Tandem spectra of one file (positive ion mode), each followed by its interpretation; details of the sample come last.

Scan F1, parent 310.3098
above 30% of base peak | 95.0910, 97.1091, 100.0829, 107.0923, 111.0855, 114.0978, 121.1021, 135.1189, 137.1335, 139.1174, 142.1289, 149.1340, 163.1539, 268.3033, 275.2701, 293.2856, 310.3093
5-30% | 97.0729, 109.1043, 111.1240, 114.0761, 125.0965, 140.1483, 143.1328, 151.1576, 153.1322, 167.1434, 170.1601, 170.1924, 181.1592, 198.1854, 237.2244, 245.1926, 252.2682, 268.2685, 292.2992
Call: Mass differences fit NH3 to 293.2856. Low-mass fragments fit 137.1335 C10H17+. Observed at 7.9 min.

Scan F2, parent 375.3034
above 30% of base peak | 157.1036, 195.1182 [C15H15+], 209.1330 [C16H17+], 223.1494 [C17H19+], 235.1483 [C18H19+], 249.1650 [C19H21+], 250.1711, 251.1786, 375.3039 [precursor]
5-30% | 109.1064, 158.1066, 159.1195, 171.1172 [C13H15+], 179.0862 [C14H11+], 181.1020 [C14H13+], 182.1096, 183.1176 [C14H15+], 193.1025 [C15H13+], 194.1096 [C15H14+•], 196.1256 [C15H16+•], 197.1328 [C15H17+], 207.1185 [C16H15+], 208.1245 [C16H16+•], 210.1395, 211.1494 [C16H19+], 221.1338 [C17H17+], 222.1406 [C17H18+•], 224.1527, 234.1402 [C18H18+•], 236.1528, 237.1596, 248.1584, 252.1841, 261.1611, 263.1793 [C20H23+], 305.2231
Call: Best ion formula, uncertain: C28H39+. This ion alone may not settle the call. Observed at 7.9 min.

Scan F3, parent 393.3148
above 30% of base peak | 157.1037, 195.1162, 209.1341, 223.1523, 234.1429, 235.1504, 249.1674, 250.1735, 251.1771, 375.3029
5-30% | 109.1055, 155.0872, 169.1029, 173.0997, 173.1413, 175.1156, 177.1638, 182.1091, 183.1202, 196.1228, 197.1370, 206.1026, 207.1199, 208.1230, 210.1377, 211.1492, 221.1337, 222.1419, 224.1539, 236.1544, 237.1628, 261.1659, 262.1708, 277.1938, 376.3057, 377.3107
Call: Best ion formula, uncertain: C28H41O+. This ion alone may not settle the call. Observed at 8.0 min.

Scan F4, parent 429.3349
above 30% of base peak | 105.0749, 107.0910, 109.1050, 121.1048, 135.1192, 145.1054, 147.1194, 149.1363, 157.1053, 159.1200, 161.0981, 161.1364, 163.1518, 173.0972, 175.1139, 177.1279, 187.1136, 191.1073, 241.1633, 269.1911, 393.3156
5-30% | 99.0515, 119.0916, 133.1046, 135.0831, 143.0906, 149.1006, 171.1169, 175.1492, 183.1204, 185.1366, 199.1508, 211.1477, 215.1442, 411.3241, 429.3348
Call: Formula candidates: C28H45O3+ 0.73. The first would be C28H44O3 as [M+H]+. Assuming C28H45O3+: assigned ions: 393.3156 C28H41O+, 269.1911 C19H25O+, 215.1442 C15H19O+, 191.1073 C12H15O2+, 187.1136 C13H15O+, 177.1279 C12H17O+, 175.1492 C13H19+, 175.1139 C12H15O+, 173.0972 C12H13O+, 171.1169 C13H15+. Mass differences fit 2 H2O to 393.3156. Observed at 8.1 min.

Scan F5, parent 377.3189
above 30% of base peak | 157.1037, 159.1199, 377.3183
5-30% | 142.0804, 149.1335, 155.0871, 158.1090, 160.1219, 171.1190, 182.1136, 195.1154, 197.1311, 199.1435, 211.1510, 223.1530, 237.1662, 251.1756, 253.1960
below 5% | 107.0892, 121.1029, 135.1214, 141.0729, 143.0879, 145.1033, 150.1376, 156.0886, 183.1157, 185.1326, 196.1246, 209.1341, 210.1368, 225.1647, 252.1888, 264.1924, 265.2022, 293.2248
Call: Low-mass fragments fit 155.0871 C12H11+, 149.1335 C11H17+. Observed at 8.1 min.

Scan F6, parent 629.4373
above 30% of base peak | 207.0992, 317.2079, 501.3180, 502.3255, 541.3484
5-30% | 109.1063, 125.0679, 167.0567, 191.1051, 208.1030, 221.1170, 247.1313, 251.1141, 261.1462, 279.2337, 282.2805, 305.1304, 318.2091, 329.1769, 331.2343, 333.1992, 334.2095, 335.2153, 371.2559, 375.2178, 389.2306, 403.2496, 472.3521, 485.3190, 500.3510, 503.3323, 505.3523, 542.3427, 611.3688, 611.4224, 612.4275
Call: Best ion formula, uncertain: C36H62NaO7+. Observed at 8.1 min.

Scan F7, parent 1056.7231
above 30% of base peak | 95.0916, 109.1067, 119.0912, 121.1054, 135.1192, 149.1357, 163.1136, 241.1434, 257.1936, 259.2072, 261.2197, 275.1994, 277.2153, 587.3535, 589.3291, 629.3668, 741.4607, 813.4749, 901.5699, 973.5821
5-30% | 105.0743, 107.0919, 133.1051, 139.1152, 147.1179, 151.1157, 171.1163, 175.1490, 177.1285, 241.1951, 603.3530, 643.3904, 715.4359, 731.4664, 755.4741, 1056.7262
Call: Low-mass fragments fit 163.1136 C11H15O+, 147.1179 C11H15+. Observed at 8.2 min.

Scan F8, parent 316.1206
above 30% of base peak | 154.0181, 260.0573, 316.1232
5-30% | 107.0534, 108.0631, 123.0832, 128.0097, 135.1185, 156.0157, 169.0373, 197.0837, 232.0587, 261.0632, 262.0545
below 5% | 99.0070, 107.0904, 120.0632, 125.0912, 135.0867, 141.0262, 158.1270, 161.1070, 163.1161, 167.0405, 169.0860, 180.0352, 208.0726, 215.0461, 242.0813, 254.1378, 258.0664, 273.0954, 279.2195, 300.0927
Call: The ion is C17H19ClN3O+. This scan alone may not settle the call. Observed at 8.2 min.

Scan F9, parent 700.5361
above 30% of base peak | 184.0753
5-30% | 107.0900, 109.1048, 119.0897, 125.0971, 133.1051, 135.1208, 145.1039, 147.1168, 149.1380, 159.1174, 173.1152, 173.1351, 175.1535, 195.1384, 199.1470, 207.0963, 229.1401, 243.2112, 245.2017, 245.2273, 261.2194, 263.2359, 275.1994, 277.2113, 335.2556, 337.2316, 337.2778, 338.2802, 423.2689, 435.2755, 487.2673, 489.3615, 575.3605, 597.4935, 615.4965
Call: Low-mass fragments fit 159.1174 C12H15+, 125.0971 C8H13O+. Observed at 8.2 min.

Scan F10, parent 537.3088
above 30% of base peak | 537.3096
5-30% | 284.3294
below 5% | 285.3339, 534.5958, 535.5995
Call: Best ion formula, uncertain: C31H47NaO4P+. This ion alone may not settle the call. Observed at 8.2 min.

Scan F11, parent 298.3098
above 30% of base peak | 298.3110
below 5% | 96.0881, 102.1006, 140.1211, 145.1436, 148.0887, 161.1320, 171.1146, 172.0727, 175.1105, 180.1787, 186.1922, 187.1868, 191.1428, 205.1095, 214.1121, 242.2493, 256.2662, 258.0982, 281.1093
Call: C19H40NO+; most likely C19H39NO as [M+H]+. No structure assigned. Observed at 8.3 min.

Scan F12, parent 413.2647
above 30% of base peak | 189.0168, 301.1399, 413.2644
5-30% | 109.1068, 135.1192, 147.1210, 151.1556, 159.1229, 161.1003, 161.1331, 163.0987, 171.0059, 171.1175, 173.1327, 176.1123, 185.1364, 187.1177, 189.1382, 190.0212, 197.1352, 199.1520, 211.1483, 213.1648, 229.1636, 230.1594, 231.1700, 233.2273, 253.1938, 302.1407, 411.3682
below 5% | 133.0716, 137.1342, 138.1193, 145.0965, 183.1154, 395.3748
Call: Low-mass fragments fit 171.1175 C13H15+, 161.1331 C12H17+, 137.1342 C10H17+. Observed at 8.4 min.

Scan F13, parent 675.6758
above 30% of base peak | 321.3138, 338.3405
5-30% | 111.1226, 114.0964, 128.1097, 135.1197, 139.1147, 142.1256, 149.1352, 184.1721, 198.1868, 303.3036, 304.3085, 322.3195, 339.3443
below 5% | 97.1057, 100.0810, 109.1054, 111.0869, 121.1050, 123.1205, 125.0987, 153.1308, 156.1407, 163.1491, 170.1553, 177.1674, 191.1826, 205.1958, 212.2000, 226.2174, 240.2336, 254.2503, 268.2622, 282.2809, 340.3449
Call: The ion is C44H87N2O2+. This ion alone may not settle the call. Observed at 8.4 min.

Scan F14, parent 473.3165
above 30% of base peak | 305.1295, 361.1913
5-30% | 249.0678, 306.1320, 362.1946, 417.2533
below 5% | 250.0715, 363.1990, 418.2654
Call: Formula candidates: C31H41N2O2+ 0.17. Observed at 8.4 min.

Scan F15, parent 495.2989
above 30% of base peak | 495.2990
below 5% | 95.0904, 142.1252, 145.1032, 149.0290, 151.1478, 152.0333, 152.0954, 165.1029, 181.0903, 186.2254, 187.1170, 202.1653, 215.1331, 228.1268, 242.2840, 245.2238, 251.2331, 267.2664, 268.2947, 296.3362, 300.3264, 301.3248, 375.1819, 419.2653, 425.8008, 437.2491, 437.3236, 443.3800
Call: The ion is C29H45NaO3P+. This ion alone may not settle the call. Observed at 8.5 min.

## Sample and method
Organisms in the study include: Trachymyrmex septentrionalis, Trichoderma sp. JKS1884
MS platform: maXis
Treatment: PBS control
Material: fungus garden
Time: day 0
Extract: dichloromethane:methanol 2:1
Data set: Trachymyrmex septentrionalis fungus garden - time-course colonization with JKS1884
